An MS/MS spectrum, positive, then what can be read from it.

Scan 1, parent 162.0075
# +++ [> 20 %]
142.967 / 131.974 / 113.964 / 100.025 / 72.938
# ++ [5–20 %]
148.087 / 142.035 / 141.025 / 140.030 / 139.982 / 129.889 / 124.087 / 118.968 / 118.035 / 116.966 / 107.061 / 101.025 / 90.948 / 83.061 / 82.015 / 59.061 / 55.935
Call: Likely inorganic or metal-containing ion. A better scan would help confirm this. tR 8.6 min.

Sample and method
Instrument: Q Exactive
Study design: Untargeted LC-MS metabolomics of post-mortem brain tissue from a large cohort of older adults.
Run type: blank
Study: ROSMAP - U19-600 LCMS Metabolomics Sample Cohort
